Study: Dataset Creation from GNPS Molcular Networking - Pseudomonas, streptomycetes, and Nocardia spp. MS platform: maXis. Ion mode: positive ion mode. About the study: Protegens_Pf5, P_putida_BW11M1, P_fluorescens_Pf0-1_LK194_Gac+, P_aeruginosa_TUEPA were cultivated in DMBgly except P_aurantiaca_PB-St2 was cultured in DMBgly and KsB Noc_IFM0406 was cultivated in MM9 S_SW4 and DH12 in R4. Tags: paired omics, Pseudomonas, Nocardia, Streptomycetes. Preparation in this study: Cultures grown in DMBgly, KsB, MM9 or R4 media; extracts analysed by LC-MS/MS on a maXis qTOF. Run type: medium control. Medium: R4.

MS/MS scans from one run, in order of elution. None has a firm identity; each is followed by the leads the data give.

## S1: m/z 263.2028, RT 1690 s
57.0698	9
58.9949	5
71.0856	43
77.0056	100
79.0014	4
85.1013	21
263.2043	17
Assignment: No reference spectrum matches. Candidate ion formulas, none certain: C14H31O2S+, score 0.11. By mass alone: 85.1013 C6H13+, 71.0856 C5H11+, 57.0698 C4H9+.

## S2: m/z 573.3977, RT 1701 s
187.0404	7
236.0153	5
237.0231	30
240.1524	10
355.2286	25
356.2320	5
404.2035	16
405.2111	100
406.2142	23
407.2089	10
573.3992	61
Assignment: Ion formula probably C30H62NaO4S2+.
Fragment ions: 573.3992 precursor; 405.2111 C18H38NaO4S2+ (C12H24 lost); 355.2286 C18H36NaO3S+

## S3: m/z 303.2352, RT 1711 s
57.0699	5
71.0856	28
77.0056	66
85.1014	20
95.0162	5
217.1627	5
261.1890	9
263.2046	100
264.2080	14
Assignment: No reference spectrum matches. Candidate ion formulas, none certain: C17H35O2S+, score 0.47. By mass alone: 85.1014 C6H13+, 71.0856 C5H11+, 57.0699 C4H9+.

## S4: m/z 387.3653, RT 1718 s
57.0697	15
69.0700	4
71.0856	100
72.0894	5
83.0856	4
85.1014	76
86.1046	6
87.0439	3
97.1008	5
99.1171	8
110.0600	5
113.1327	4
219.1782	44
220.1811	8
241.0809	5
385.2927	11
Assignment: C24H51OS+; most likely C24H50OS as [M+H]+. No structure assigned.
Fragment ions: 219.1782 C12H27OS+ (C12H24 lost); 99.1171 C7H15+; 97.1008 C7H13+; 85.1014 C6H13+; 71.0856 C5H11+; 69.0700 C5H9+; 57.0697 C4H9+
Possible structures for C24H50OS [M+H]+ (probability): 1-dodecylsulfinyldodecane, CCCCCCCCCCCCS(=O)CCCCCCCCCCCC, p=30%; 5-dodecan-5-ylsulfinyldodecane, CCCCCCCC(CCCC)S(=O)C(CCCC)CCCCCCC, p=6%; something else, p=64%

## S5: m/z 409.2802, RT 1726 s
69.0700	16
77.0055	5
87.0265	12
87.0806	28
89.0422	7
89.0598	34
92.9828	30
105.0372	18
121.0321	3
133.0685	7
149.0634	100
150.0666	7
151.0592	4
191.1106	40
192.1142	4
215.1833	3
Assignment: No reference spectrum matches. Candidate ion formulas, none certain: C21H45O3S2+, score 0.16. By mass alone: 89.0598 C4H9O2+, 69.0700 C5H9+. Possible markers: 89.0598 (polyethylene glycol unit).

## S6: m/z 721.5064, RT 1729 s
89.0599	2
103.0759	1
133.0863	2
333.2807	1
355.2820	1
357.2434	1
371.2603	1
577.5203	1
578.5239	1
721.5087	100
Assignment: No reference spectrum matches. Formula: undetermined. By mass alone: 103.0759 C5H11O2+, 89.0599 C4H9O2+. Possible markers: 89.0599 (polyethylene glycol unit).

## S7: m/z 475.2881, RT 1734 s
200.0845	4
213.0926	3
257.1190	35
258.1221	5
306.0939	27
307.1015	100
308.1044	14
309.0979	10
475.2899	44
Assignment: Ion formula probably C23H48NaO4S2+.
Fragment ions: 475.2899 precursor; 307.1015 C11H24NaO4S2+ (C12H24 lost)

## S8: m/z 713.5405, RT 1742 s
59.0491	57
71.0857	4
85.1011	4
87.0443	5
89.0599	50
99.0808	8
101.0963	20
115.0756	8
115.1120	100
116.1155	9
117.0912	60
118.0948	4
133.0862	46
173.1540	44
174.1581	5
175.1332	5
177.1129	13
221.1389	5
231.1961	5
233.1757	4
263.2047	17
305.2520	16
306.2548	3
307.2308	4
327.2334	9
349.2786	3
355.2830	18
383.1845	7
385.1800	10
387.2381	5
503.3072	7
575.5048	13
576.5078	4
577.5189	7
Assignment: C37H77O12+; most likely C37H76O12 as [M+H]+. No structure assigned. Class: Organooxygen compounds.
Fragment ions: 503.3072 C22H47O12+; 387.2381 C20H35O7+; 355.2830 C21H39O4+; 327.2334 C22H31O2+; 231.1961 C13H27O3+; 221.1389 C10H21O5+; 177.1129 C8H17O4+; 175.1332 C9H19O3+; 173.1540 C10H21O2+; 133.0862 C6H13O3+; 117.0912 C6H13O2+; 115.1120 C7H15O+; 115.0756 C6H11O2+; 101.0963 C6H13O+; 99.0808 C6H11O+; 89.0599 C4H9O2+; 87.0443 C4H7O2+; 59.0491 C3H7O+

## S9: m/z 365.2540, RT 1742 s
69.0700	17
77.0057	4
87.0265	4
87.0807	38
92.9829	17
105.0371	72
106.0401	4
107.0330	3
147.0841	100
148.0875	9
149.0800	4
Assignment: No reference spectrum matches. Candidate ion formulas, none certain: C19H41O2S2+, score 0.36. By mass alone: 69.0700 C5H9+.

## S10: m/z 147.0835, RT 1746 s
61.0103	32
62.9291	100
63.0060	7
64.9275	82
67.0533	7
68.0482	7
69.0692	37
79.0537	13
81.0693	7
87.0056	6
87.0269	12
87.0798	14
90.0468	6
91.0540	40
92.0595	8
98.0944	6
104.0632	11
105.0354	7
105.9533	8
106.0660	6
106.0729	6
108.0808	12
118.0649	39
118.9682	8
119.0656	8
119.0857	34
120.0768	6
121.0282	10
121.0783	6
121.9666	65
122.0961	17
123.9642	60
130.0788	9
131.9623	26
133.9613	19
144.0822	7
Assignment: Ion formula probably C7H15OS+. Some main peaks are unassigned, so the spectrum may be mixed.

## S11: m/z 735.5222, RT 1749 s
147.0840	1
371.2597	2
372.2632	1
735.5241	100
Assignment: C37H76NaO12+; most likely C37H76O12 as [M+Na]+. No structure assigned. Another ion of the same compound would help confirm this.
Fragment ions: 735.5241 precursor; 371.2597 C24H35O3+

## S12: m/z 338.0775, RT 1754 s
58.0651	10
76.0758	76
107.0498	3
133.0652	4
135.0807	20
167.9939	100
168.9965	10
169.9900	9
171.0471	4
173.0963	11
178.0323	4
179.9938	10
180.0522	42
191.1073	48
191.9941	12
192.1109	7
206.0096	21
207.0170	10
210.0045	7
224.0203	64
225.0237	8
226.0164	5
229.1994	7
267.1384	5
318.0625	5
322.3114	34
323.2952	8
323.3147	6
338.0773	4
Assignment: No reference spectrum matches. Formula: undetermined. By mass alone: 76.0758 C3H10NO+, 58.0651 C3H8N+.

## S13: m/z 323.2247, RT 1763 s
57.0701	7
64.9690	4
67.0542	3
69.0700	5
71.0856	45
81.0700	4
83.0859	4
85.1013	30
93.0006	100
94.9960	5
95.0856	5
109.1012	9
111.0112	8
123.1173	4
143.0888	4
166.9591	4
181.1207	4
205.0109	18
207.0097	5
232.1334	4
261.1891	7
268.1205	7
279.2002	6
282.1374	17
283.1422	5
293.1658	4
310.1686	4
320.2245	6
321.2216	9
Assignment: C16H35O4S+; most likely C16H34O4S as [M+H]+. No structure assigned.
Fragment ions: 279.2002 C14H31O3S+ (C2H4O lost); 261.1891 C14H29O2S+ (C2H6O2 lost); 123.1173 C9H15+; 111.0112 C2H7O3S+; 109.1012 C8H13+; 95.0856 C7H11+; 94.9960 C5H3S+; 93.0006 C2H5O2S+; 85.1013 C6H13+; 83.0859 C6H11+; 81.0700 C6H9+; 71.0856 C5H11+; 69.0700 C5H9+; 57.0701 C4H9+
Possible structures for C16H34O4S [M+H]+ (probability): 2-(2-dodecylsulfonylethoxy)ethanol, CCCCCCCCCCCCS(=O)(=O)CCOCCO, p=39%; something else, p=61%

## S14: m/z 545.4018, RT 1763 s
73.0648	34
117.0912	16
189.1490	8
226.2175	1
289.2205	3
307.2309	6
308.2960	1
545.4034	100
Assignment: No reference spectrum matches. Candidate ion formulas, none certain: C34H57O3S+, score 0.28.

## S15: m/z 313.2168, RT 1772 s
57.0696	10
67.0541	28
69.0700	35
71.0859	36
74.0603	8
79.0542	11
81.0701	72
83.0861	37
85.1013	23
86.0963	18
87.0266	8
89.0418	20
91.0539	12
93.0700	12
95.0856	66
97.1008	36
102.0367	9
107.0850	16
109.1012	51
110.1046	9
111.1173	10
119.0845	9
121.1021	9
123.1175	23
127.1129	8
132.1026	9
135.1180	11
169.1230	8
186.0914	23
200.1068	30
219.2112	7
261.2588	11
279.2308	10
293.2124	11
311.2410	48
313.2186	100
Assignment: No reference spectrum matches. Formula: undetermined. Precursor loses HF to 293.2124, H2S to 279.2308. By mass alone: 169.1230 C10H17O2+, 135.1180 C10H15+, 127.1129 C8H15O+, 123.1175 C9H15+, 121.1021 C9H13+, 111.1173 C8H15+, 109.1012 C8H13+, 107.0850 C8H11+, 97.1008 C7H13+, 95.0856 C7H11+, 93.0700 C7H9+, 91.0539 C7H7+, 86.0963 C5H12N+, 85.1013 C6H13+, 83.0861 C6H11+, 81.0701 C6H9+, 79.0542 C6H7+, 74.0603 C3H8NO+, 71.0859 C5H11+, 69.0700 C5H9+, 67.0541 C5H7+, 57.0696 C4H9+. Possible markers: 91.0539 (benzyl or tropylium), 86.0963 (leucine or isoleucine immonium).
